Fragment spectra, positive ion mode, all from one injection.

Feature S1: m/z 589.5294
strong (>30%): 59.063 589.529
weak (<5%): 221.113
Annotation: Ion formula C37H69N2O3+; adduct and structure open. This ion alone may not settle the call. Retention 8.2 min.

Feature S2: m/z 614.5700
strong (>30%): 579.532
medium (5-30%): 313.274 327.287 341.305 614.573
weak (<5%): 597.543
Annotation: Ion formula C37H76NO5+; adduct and structure open. This scan alone may not settle the call. Retention 8.5 min.

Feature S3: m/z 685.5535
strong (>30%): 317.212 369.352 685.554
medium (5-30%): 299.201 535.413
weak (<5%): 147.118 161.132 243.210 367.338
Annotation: Ion formula probably C47H73O3+. Retention 8.5 min.
Ranked candidates: CCCCCC(O)C=CC1C(=O)C=CC1CC=CCCCC(=O)OC1CCC2(C)C(=CCC3C2CCC2(C)C(C(C)CCCC(C)C)CCC32)C1 as [M+H-H2O]+, p=0.12; CCCCCC=CC=C1C(=O)C=CC1CC=CCCCC(=O)OC1CCC2(C)C(=CCC3C2CCC2(C)C(C(C)CCCC(C)C)CCC32)C1 as [M+H]+ (in silico), p=0.05; CCCCCC(O)C=CC1C(O)CC(=O)C1CC=CCCCC(=O)OC1CCC2(C)C(=CCC3C2CCC2(C)C(C(C)CCCC(C)C)CCC32)C1 as [M+H-2H2O]+, p=0.05; other, p=0.78
Peaks: m/z 685.554 C47H73O3+ precursor; m/z 535.413 C36H55O3+; m/z 369.352 C27H45+; m/z 317.212 C20H29O3+; m/z 299.201 C20H27O2+; m/z 161.132 C12H17+

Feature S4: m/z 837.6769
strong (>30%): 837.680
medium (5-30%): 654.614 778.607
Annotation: Probably SM 42:1;O2, C47H95N2O6P, as [M+Na]+. Retention 8.3 min.
Peaks: m/z 837.680 C47H95N2NaO6P+ precursor; m/z 778.607 C44H86NNaO6P+ loss of C3H9N

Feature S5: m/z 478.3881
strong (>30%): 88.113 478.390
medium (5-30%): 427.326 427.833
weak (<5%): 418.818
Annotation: Ion formula probably C29H52NO4+. This scan alone may not settle the call. Retention 8.2 min.

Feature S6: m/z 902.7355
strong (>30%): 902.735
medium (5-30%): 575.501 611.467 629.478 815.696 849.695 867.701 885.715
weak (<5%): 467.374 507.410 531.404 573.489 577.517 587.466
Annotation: Ion formula probably C55H98NO8+. What was isolated is the M+2 isotope of that ion. Retention 8.5 min.

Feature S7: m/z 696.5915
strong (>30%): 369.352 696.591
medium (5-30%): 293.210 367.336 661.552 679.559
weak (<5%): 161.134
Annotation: Likely formula C45H74O4 ([M+NH4]+, ion C45H78NO4+). Likely class: Steroids and steroid derivatives. Retention 8.3 min.
Peaks: m/z 696.591 C45H78NO4+ precursor; m/z 369.352 C27H45+; m/z 367.336 C27H43+; m/z 293.210 C18H29O3+

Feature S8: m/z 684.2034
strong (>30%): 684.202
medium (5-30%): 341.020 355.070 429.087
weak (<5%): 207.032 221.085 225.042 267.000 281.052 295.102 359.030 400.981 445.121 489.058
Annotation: Reads as siloxane background ion. Retention 8.1 min.

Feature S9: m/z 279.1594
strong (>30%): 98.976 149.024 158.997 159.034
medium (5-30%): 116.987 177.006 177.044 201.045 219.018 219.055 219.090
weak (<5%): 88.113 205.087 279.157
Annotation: Probably not a sample metabolite as such: calcium adduct ion, CaC10H27N2O4+. Retention 8.8 min.

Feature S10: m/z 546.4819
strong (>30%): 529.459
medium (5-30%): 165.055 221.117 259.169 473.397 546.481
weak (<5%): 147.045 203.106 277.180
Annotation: Losses from the precursor: NH3 to 529.459. Ranked ion formulas (unconfirmed): C30H64N3O5+, score 0.50; C33H65NNaO3+, score 0.09. Retention 8.4 min.

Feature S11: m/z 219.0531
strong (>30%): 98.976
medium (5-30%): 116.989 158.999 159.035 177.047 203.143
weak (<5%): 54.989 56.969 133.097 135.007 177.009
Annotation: Reads as metal adduct ion. Retention 8.5 min.

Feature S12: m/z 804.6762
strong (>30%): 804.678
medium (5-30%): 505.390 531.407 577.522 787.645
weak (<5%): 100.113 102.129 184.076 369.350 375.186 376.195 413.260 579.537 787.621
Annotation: By mass alone: 102.129 C6H16N+, 100.113 C6H14N+. Retention 8.5 min.

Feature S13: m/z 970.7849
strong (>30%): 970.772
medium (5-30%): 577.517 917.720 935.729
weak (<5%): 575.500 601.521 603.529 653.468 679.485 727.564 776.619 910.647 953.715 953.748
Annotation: Ion formula probably C63H104NO6+. Retention 8.5 min.

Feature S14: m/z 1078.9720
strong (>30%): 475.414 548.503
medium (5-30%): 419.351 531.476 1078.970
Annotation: Ion formula probably C70H128NO6+. This ion alone may not settle the call. Much of the strong signal is not assigned to this ion. Retention 8.2 min.

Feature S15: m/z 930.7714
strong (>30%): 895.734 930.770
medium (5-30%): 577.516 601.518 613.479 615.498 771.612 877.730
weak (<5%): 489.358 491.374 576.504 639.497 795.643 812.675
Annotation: Losses from the precursor: H2O + NH3 to 895.734. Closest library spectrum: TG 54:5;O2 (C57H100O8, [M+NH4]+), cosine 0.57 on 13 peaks; too weak to name it. Retention 8.6 min.

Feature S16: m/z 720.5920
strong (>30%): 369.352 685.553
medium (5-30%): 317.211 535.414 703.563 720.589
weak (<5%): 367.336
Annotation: Tentatively CCCCCC(O)C=CC1C(=O)C=CC1CC=CCCCC(=O)OC1CCC2(C)C(=CCC3C2CCC2(C)C(C(C)CCCC(C)C)CCC32)C1 (C47H74O4, [M+NH4]+). Likely class: Steroids and steroid derivatives. Retention 8.1 min.
Ranked candidates for C47H74O4 [M+NH4]+: CCCCCC(O)C=CC1C(=O)C=CC1CC=CCCCC(=O)OC1CCC2(C)C(=CCC3C2CCC2(C)C(C(C)CCCC(C)C)CCC32)C1, p=0.59; other, p=0.41
Peaks: m/z 720.589 C47H78NO4+ precursor; m/z 685.553 C47H73O3+ loss of H2O + NH3; m/z 535.414 C36H55O3+; m/z 369.352 C27H45+; m/z 317.211 C20H29O3+

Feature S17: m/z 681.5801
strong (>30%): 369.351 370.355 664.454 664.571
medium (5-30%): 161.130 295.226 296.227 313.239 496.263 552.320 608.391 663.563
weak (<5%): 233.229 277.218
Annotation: Ion formula probably C45H77O4+. Retention 8.6 min.

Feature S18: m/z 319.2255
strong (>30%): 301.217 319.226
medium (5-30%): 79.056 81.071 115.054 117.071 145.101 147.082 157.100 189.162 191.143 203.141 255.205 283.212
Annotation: Ion formula C20H31O3+; adduct and structure open. Retention 8.6 min.

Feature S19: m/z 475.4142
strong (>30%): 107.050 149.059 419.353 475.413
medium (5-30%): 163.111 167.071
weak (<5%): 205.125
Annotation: [M+H]+ of C31H54O3; a weak lead is octadecyl 3-(3-tert-butyl-4-hydroxyphenyl)propanoate, CCCCCCCCCCCCCCCCCCOC(=O)CCc1ccc(O)c(C(C)(C)C)c1 or something close to it. Likely class: Fatty Acyls. Retention 8.2 min.
Ranked candidates for C31H54O3 [M+H]+: octadecyl 3-(3-tert-butyl-4-hydroxyphenyl)propanoate, CCCCCCCCCCCCCCCCCCOC(=O)CCc1ccc(O)c(C(C)(C)C)c1, p=0.58; tetradecyl 3-(3,5-ditert-butyl-4-hydroxyphenyl)propanoate, CCCCCCCCCCCCCCOC(=O)CCc1cc(C(C)(C)C)c(O)c(C(C)(C)C)c1, p=0.06; octadecan-2-yl 3-(3-tert-butyl-4-hydroxyphenyl)propanoate, CCCCCCCCCCCCCCCCC(C)OC(=O)CCc1ccc(O)c(C(C)(C)C)c1, p=0.04; octadecyl 3-(2-tert-butyl-4-hydroxyphenyl)propanoate, CCCCCCCCCCCCCCCCCCOC(=O)CCc1ccc(O)cc1C(C)(C)C, p=0.04; other, p=0.28
Peaks: m/z 475.413 C31H55O3+ precursor; m/z 419.353 C27H47O3+ loss of C4H8; m/z 167.071 C9H11O3+; m/z 149.059 C9H9O2+; m/z 107.050 C7H7O+

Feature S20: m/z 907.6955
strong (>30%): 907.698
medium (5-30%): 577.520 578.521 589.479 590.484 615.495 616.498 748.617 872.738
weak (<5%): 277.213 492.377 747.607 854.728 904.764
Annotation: Ion formula C55H96NaO8+; adduct and structure open. This ion alone may not settle the call. Retention 8.7 min.

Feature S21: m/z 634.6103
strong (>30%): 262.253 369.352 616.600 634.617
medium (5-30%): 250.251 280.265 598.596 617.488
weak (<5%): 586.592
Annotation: Ion formula C41H80NO3+; adduct and structure open. This scan alone may not settle the call. Retention 8.4 min.

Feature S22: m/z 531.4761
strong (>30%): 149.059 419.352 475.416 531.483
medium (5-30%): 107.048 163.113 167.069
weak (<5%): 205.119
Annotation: Likely Irganox 1076, CCCCCCCCCCCCCCCCCCOC(=O)CCc1cc(C(C)(C)C)c(O)c(C(C)(C)C)c1 or a close isomer (C35H62O3, [M+H]+). Likely class: Fatty Acyls. Retention 8.2 min.
Ranked candidates for C35H62O3 [M+H]+: Irganox 1076, CCCCCCCCCCCCCCCCCCOC(=O)CCc1cc(C(C)(C)C)c(O)c(C(C)(C)C)c1, p=0.77; other, p=0.23
Peaks: m/z 531.483 C35H63O3+ precursor; m/z 475.416 C31H55O3+ loss of C4H8; m/z 419.352 C27H47O3+; m/z 149.059 C9H9O2+

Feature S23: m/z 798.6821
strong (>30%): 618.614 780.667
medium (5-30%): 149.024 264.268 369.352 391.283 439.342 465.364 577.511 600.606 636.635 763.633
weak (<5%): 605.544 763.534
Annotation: Ion formula C47H92NO8+; adduct and structure open. Retention 8.2 min.

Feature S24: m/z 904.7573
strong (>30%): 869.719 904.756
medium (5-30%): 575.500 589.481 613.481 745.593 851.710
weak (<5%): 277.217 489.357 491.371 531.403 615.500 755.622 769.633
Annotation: Ion formula probably C55H102NO8+. This scan alone may not settle the call. Retention 8.6 min.

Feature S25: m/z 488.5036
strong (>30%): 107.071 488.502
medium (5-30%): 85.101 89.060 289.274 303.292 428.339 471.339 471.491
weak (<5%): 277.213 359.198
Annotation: By mass alone: 107.071 C4H11O3+, 89.060 C4H9O2+, 85.101 C6H13+. Retention 8.2 min.

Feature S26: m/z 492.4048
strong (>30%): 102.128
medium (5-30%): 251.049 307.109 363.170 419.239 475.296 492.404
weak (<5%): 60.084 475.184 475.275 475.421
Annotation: Ion formula probably C30H54NO4+. This scan alone may not settle the call. Retention 8.5 min.

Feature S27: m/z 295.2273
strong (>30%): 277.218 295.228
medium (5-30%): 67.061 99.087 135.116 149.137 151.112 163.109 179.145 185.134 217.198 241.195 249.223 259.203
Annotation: Likely formula C18H30O3 ([M+H]+, ion C18H31O3+). Retention 8.5 min.

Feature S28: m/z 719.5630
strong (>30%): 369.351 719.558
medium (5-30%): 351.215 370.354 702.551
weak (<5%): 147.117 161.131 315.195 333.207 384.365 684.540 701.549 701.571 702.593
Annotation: Ion formula probably C47H75O5+. This ion alone may not settle the call. Retention 8.2 min.
Peaks: m/z 719.558 C47H75O5+ precursor; m/z 701.549 C47H73O4+ loss of H2O; m/z 369.351 C27H45+; m/z 351.215 C20H31O5+; m/z 333.207 C20H29O4+; m/z 315.195 C20H27O3+; m/z 147.117 C11H15+

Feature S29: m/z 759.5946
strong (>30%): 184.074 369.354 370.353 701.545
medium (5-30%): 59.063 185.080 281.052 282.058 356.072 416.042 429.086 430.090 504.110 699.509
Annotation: Ion formula probably C42H84N2O7P+. This scan alone may not settle the call. Retention 8.7 min.

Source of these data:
Organism or sample type: Rattus norvegicus
Sample metadata: treatment: caloric restriction 40%; method: reversed phase LC-QTOF; feeding state: Fast; genotype: high capacity runner; material: plasma; time: 52 weeks of diet
Project: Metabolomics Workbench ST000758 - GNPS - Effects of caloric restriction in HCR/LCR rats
